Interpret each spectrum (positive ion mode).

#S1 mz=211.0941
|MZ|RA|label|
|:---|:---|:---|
|88.0394|8||
|95.0493|5|C6H7O+ loss of C3H9NaO3|
|99.0441|13|C5H7O2+ loss of C4H9NaO2|
|109.0647|5|C7H9O+ loss of C2H7NaO3|
|135.0806|5||
|151.0756|4|C9H11O2+ loss of H5NaO2|
|151.1120|6||
|175.1114|6||
|193.1220|5||
|211.0939|100|precursor|
Annotation: Ion C9H16NaO4+, likely [M+Na]+ of C9H16O4; structure open. Confidence 0.73. RT = 1.5 min

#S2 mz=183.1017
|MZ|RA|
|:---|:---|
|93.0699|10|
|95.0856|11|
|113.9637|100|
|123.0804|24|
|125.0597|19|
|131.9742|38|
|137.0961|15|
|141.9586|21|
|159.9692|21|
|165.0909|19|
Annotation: Ion formula probably C10H15O3+. Some main peaks are unassigned, so the spectrum may be mixed. RT = 1.5 min

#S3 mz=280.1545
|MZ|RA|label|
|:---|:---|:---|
|86.0964|2|C5H12N+ loss of C10H10O4|
|149.0233|2|C8H5O3+ loss of C7H17NO|
|150.0268|1||
|165.0908|2|C10H13O2+ loss of C5H9NO2|
|183.1017|2|C10H15O3+ loss of C5H7NO|
|216.1386|2|C14H18NO+ loss of CH2O2 + H2O|
|244.1335|2|C15H18NO2+ loss of 2 H2O|
|262.1086|2||
|262.1451|6||
|280.1549|100|precursor|
Annotation: Ion formula C15H22NO4+; adduct and structure open. Confidence 0.99. RT = 1.5 min

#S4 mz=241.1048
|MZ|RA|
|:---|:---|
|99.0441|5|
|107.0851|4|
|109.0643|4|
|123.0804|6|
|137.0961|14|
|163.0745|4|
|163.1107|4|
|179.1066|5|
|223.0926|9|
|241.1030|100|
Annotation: Small ions: 107.0851 C8H11+, 99.0441 C5H7O2+. RT = 1.6 min

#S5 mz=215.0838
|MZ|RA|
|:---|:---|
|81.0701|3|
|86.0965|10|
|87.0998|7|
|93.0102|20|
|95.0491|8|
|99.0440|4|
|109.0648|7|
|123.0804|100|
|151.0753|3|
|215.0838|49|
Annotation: Small ions: 109.0648 C7H9O+, 95.0491 C6H7O+, 86.0965 C5H12N+. RT = 1.6 min

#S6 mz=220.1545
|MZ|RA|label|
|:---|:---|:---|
|80.0263|28|C5H4O+•|
|88.0757|22|C4H10NO+ loss of C6H12O3|
|97.0649|11|C6H9O+ loss of C4H13NO3|
|113.0596|11|C6H9O2+ loss of C4H13NO2|
|116.0528|15||
|120.0574|100|C8H8O+•|
|125.0597|17|C7H9O2+ loss of C3H13NO2|
|132.1019|43|C6H14NO2+ loss of C4H8O2|
|167.0703|23||
|185.0807|21||
Annotation: Ion formula probably C10H22NO4+. Confidence 0.87. RT = 1.7 min

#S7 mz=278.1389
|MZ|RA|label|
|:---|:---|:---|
|99.0441|2|C5H7O2+ loss of C10H13NO2|
|116.0527|2||
|179.0703|2|C10H11O3+ loss of C5H9NO|
|218.1179|2|C13H16NO2+ loss of C2H4O2|
|225.0757|2||
|232.1320|3||
|243.0863|3||
|260.0935|2||
|260.1270|5||
|278.1396|100|precursor|
Annotation: Ion formula C15H20NO4+; adduct and structure open. Confidence 1.00. RT = 1.7 min

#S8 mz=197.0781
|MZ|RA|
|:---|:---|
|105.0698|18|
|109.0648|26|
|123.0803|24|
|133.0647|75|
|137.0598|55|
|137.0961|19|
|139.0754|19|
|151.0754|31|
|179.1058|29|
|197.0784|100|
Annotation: Ion formula C8H14NaO4+; adduct and structure open. This ion alone may not settle the call. RT = 1.7 min

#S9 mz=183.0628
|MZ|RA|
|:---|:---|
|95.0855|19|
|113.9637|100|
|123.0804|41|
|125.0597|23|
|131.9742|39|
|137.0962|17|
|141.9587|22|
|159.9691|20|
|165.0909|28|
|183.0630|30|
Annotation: Ion formula probably C7H12NaO4+. This scan alone may not settle the call. Some main peaks are unassigned, so the spectrum may be mixed. RT = 1.7 min

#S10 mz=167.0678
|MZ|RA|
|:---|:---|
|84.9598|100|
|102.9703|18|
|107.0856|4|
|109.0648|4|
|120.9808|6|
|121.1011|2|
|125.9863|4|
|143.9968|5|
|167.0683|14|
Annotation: Ion formula probably C7H12NaO3+. Some main peaks are unassigned, so the spectrum may be mixed. RT = 1.7 min

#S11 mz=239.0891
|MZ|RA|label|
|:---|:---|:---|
|75.0442|5|C3H7O2+ loss of C7H9NaO3|
|85.0285|8|C4H5O2+ loss of C6H11NaO3|
|99.0443|4|C5H7O2+ loss of C5H9NaO3|
|111.0799|4|C7H11O+ loss of C3H5NaO4|
|117.0546|37|C5H9O3+ loss of C5H7NaO2|
|123.0804|64||
|161.0956|4||
|165.0909|5|C10H13O2+ loss of H3NaO3|
|179.1057|4||
|239.0880|100|precursor|
Annotation: Ion formula probably C10H16NaO5+. The call may need more than this one scan. Confidence 0.70. RT = 1.7 min

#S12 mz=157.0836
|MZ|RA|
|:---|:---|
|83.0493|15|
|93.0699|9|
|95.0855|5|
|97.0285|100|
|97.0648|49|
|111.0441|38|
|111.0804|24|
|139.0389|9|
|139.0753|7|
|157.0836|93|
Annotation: Small ions: 111.0441 C6H7O2+, 97.0285 C5H5O2+, 83.0493 C5H7O+. RT = 1.9 min

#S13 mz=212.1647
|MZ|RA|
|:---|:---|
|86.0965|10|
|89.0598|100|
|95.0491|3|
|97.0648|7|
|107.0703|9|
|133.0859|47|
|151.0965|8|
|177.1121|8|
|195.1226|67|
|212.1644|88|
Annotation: Ion formula probably C12H22NO2+. RT = 1.9 min

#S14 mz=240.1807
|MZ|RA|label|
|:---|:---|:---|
|86.0966|9||
|89.0598|49|C4H9O2+ loss of C6H17NO3|
|107.0703|5|C4H11O3+ loss of C6H15NO2|
|125.0598|3||
|133.0859|32||
|151.0965|5|C6H15O4+ loss of C4H11NO|
|167.0703|3||
|177.1121|7|C8H17O4+ loss of C2H9NO|
|195.1227|100|C8H19O5+ loss of C2H7N|
|222.1483|3||
Annotation: [M+NH4]+ of C10H22O5, probably 3,6,9,12-Tetraoxatetradecan-1-ol, CCOCCOCCOCCOCCO. Confidence 0.72. RT = 1.9 min.
Possible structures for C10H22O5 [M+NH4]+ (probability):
3,6,9,12-Tetraoxatetradecan-1-ol, CCOCCOCCOCCOCCO (0.72)
none of these (0.28)

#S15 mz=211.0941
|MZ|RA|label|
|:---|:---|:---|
|95.0492|6|C6H7O+ loss of C3H9NaO3|
|99.0440|12|C5H7O2+ loss of C4H9NaO2|
|109.0649|6|C7H9O+ loss of C2H7NaO3|
|123.0804|14||
|135.0804|6||
|147.0804|15||
|151.1118|6||
|179.1065|17||
|193.0835|8|C9H14NaO3+ loss of H2O|
|211.0937|100|precursor|
Annotation: Ion formula probably C9H16NaO4+. This scan alone may not settle the call. Confidence 0.85. RT = 1.9 min

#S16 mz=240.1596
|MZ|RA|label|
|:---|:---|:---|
|86.0966|15|C5H12N+ loss of C8H10O3|
|89.0598|39||
|125.0596|4|C7H9O2+ loss of C6H13NO|
|133.0860|22||
|151.0966|5||
|177.1124|5||
|194.1538|4|C12H20NO+ loss of CH2O2|
|195.1228|72||
|222.1487|6|C13H20NO2+ loss of H2O|
|240.1594|100|precursor|
Annotation: Ion C13H22NO3+, likely [M+H]+ of C13H21NO3; structure open. This scan alone may not settle the call. Confidence 0.72. RT = 1.9 min

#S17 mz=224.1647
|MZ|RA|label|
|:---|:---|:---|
|86.0966|9|C5H12N+ loss of C8H10O2|
|91.0543|6|C7H7+ loss of C6H15NO2|
|109.0649|54|C7H9O+ loss of C6H13NO|
|132.0807|8||
|133.0647|7||
|146.0964|22|C10H12N+ loss of C3H10O2|
|151.0754|99|C9H11O2+ loss of C4H11N|
|164.1066|5|C10H14NO+ loss of C3H8O|
|206.1175|100||
|224.1637|98|precursor|
Annotation: Ion formula probably C13H22NO2+. Confidence 0.82. RT = 2.0 min.
Possible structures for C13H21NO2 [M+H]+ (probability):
CCCCNCCc1ccc(O)c(OC)c1 (0.14)
none of these (0.86)

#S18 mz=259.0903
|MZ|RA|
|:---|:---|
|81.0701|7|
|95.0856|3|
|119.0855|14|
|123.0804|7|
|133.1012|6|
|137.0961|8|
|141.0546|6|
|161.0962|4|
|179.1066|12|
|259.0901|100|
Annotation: Small ions: 119.0855 C9H11+, 81.0701 C6H9+. RT = 2.1 min

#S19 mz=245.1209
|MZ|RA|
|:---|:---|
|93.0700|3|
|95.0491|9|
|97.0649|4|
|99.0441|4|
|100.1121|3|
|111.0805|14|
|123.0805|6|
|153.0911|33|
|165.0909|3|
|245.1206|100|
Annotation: Formula candidates: C12H21O3S+ (92% of fragment height). Assuming C12H21O3S+: assigned ions: 165.0909 C10H13O2+, 153.0911 C9H13O2+, 111.0805 C7H11O+, 99.0441 C5H7O2+, 97.0649 C6H9O+, 95.0491 C6H7O+, 93.0700 C7H9+. RT = 2.2 min

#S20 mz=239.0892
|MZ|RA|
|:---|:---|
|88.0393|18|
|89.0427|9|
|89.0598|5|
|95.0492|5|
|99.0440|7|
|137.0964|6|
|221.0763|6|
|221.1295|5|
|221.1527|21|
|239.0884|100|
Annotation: Ion formula C10H16NaO5+; adduct and structure open. This scan alone may not settle the call. RT = 2.4 min

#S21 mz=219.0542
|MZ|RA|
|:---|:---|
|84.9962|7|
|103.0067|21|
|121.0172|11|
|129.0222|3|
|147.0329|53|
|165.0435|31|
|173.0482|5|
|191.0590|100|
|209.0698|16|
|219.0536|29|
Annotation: Likely calcium adduct ion: CaC7H15O5+. Confidence 0.77. RT = 2.4 min

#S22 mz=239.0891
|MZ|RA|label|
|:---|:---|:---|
|89.0598|100|C4H9O2+ loss of C6H7NaO3|
|111.0805|18|C7H11O+ loss of C3H5NaO4|
|123.0803|2||
|133.0859|37||
|151.0965|3||
|177.0894|3||
|177.1123|4||
|221.0768|2||
|221.1525|3||
|239.0890|96|precursor|
Annotation: Ion C10H16NaO5+, likely [M+Na]+ of C10H16O5; structure open. This scan alone may not settle the call. Confidence 0.87. RT = 2.5 min

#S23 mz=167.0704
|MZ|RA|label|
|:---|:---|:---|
|84.9599|100||
|93.0700|22|C7H9+ loss of C2H2O3|
|97.0649|32|C6H9O+ loss of C3H2O2|
|102.9703|18||
|107.0855|23||
|109.0648|26|C7H9O+ loss of C2H2O2|
|121.0648|46||
|125.0597|64|C7H9O2+ loss of C2H2O|
|149.0598|58|C9H9O2+ loss of H2O|
|167.0702|33|precursor|
Annotation: Ion C9H11O3+, likely [M+H]+ of C9H10O3; structure open. Confidence 0.84. RT = 2.5 min.
Possible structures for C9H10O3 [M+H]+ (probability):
3-phenyllactic acid, O=C(O)C(O)Cc1ccccc1 (0.06)
3-[5-(hydroxymethyl)furan-2-yl]-2-methylprop-2-enal, CC(C=O)=Cc1ccc(CO)o1 (0.04)
none of these (0.90)

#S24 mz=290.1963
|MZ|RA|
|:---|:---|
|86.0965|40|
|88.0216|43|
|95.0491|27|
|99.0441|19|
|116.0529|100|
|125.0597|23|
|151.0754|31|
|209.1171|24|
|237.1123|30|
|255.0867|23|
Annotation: Small ions: 99.0441 C5H7O2+, 86.0965 C5H12N+. RT = 2.6 min

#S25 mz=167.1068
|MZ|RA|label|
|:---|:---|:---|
|84.9598|51||
|85.0649|17|C5H9O+ loss of C5H6O|
|97.0648|34|C6H9O+ loss of C4H6O|
|107.0855|24|C8H11+ loss of C2H4O2|
|109.0648|46|C7H9O+ loss of C3H6O|
|111.0804|22|C7H11O+ loss of C3H4O|
|121.0648|17||
|125.0597|100|C7H9O2+ loss of C3H6|
|139.0753|18|C8H11O2+ loss of C2H4|
|167.1065|17|precursor|
Annotation: Ion C10H15O2+, likely [M+H]+ of C10H14O2; structure open. Confidence 0.74. RT = 2.7 min

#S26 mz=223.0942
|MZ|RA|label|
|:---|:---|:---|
|95.0491|6|C6H7O+ loss of C4H9NaO3|
|121.0648|6||
|125.0209|5|C4H6NaO3+ loss of C6H10O|
|135.0802|9||
|149.0233|6||
|149.0962|7||
|163.0753|9|C10H11O2+ loss of H5NaO2|
|177.0911|11||
|205.0843|8|C10H14NaO3+ loss of H2O|
|223.0940|100|precursor|
Annotation: Ion formula probably C10H16NaO4+. Confidence 0.68. RT = 2.7 min

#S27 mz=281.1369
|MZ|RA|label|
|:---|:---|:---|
|95.0492|6|C6H7O+ loss of C7H15NaO4|
|99.0441|10|C5H7O2+ loss of C8H15NaO3|
|109.0649|7|C7H9O+ loss of C6H13NaO4|
|123.0804|7||
|135.0805|8||
|167.0683|7|C7H12NaO3+ loss of C6H10O2|
|249.1482|9||
|263.1354|6||
|263.1840|15||
|281.1373|100|precursor|
Annotation: Ion formula C13H22NaO5+; adduct and structure open. This ion alone may not settle the call. Confidence 0.95. RT = 3.0 min

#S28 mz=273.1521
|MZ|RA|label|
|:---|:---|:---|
|93.0699|100|C7H9+ loss of C7H16O3S|
|95.0491|54|C6H7O+ loss of C8H18O2S|
|99.0440|73|C5H7O2+ loss of C9H18OS|
|109.0648|37|C7H9O+ loss of C7H16O2S|
|133.1011|60||
|151.1117|36|C10H15O+ loss of C4H10O2S|
|153.0909|40|C9H13O2+ loss of C5H12OS|
|169.1223|35|C10H17O2+ loss of C4H8OS|
|211.1328|38|C12H19O3+ loss of C2H6S|
|273.1513|17|precursor|
Annotation: Ion formula probably C14H25O3S+. Confidence 0.76. RT = 3.0 min

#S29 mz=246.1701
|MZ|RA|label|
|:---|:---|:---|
|86.0965|6||
|99.0440|6|C5H7O2+ loss of C7H17NO2|
|123.0805|8||
|125.0598|12|C7H9O2+ loss of C5H15NO2|
|137.0961|6|C9H13O+ loss of C3H11NO3|
|151.0755|11|C9H11O2+ loss of C3H13NO2|
|165.0911|34|C10H13O2+ loss of C2H11NO2|
|183.1016|100|C10H15O3+ loss of C2H9NO|
|193.0860|10||
|211.0966|13||
Annotation: Ion formula probably C12H24NO4+. Confidence 0.88. RT = 3.1 min

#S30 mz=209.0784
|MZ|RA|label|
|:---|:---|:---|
|99.0441|100|C5H7O2+ loss of C4H7NaO2|
|107.0855|13|C8H11+ loss of CH3NaO4|
|109.0648|14|C7H9O+ loss of C2H5NaO3|
|131.0855|12||
|149.0961|26||
|151.0754|13|C9H11O2+ loss of H3NaO2|
|163.1117|11||
|167.0703|23|C9H11O3+ loss of H3NaO|
|191.1063|14||
|209.0783|71|precursor|
Annotation: Ion formula probably C9H14NaO4+. This scan alone may not settle the call. Confidence 0.76. RT = 3.2 min

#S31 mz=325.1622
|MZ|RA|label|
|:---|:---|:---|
|95.0492|2|C6H7O+|
|99.0440|3|C5H7O2+|
|109.0648|2|C7H9O+|
|123.0804|2||
|261.1133|2||
|289.1089|2||
|307.1210|4||
|307.1516|11|C15H24NaO5+ loss of H2O|
|308.1129|2||
|325.1615|100|precursor|
Annotation: Ion formula probably C15H26NaO6+. Confidence 0.83. RT = 3.4 min

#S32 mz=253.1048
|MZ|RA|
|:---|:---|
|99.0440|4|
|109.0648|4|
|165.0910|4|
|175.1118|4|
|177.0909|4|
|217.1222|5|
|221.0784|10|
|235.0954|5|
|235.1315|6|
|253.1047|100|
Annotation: Neutral losses: CH4O to 221.0784. Small ions: 109.0648 C7H9O+, 99.0440 C5H7O2+. RT = 3.5 min

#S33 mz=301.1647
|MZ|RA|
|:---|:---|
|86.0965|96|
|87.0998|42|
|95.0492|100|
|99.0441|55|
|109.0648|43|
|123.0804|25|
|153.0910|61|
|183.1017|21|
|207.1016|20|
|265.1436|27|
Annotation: Neutral losses: 2 H2O to 265.1436. Small ions: 109.0648 C7H9O+, 99.0441 C5H7O2+, 95.0492 C6H7O+, 86.0965 C5H12N+. RT = 3.5 min

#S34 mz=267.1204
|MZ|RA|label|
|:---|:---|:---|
|99.0441|8|C5H7O2+ loss of C7H13NaO3|
|123.0804|8||
|149.0961|6||
|189.1274|8||
|191.1066|9|C12H15O2+ loss of H5NaO3|
|209.0785|16|C9H14NaO4+ loss of C3H6O|
|209.1172|15|C12H17O3+ loss of H3NaO2|
|231.1380|11||
|249.1484|16||
|267.1203|100|precursor|
Annotation: Ion C12H20NaO5+, likely [M+Na]+ of C12H20O5; structure open. Confidence 0.74. RT = 3.6 min

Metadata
Source given for the study: environmental samples
Acquired on: Q Exactive
Preparation in this study: DOM solid-phase extracted on PPL cartridges, eluted with methanol; LC-MS on Q Exactive.
Sample metadata: material: seawater dissolved organic matter (PPL extract); setting: water depth 900 m; extract: PPL solid-phase extraction, methanol
Data set: DOM - Patagonia Fjord
Accession: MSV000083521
